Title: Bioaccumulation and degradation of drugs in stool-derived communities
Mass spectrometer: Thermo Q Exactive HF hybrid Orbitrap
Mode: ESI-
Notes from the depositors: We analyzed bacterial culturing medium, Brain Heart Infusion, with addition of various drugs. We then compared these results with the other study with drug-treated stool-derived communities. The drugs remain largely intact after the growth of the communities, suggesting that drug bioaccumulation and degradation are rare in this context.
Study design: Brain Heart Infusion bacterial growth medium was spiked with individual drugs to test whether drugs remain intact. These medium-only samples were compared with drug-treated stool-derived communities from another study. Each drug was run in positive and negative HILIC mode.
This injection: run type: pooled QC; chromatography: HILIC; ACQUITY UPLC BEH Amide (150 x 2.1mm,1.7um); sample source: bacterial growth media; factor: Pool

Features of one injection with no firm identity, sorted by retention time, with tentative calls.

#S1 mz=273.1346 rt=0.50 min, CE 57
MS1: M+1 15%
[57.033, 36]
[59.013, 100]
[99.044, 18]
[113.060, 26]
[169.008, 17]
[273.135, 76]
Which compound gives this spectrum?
Tentative composition C13H21O6-.
Possible structures for C13H22O6 [M-H]- (probability): CCC(C(=O)O)C1CC(COC(C)=O)OC(C)(C)O1: 10%; not listed: 90%
Annotated peaks: 273.135: C13H21O6- (precursor); 113.060: C6H9O2-; 99.044: C5H7O2-; 59.013: C2H3O2-; 57.033: C3H5O-

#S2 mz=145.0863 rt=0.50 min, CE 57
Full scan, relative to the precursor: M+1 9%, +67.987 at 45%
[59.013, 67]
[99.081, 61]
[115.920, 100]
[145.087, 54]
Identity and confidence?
Composition C7H13O3-; not identified further.
Annotated peaks: 145.087: C7H13O3- (precursor); 99.081: C6H11O- loss of CH2O2; 59.013: C2H3O2- loss of C5H10O

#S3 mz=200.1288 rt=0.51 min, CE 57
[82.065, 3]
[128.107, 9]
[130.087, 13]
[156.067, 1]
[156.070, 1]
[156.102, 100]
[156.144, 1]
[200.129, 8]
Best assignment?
Ion C10H18NO3-, likely [M-H]- of C10H19NO3; structure open. Likely class: Carboxylic acids and derivatives. The spectrum may be mixed.
Annotated peaks: 200.129: C10H18NO3- (precursor); 156.102: C8H14NO2- loss of C2H4O; 130.087: C6H12NO2- loss of C4H6O; 128.107: C7H14NO- loss of C3H4O2
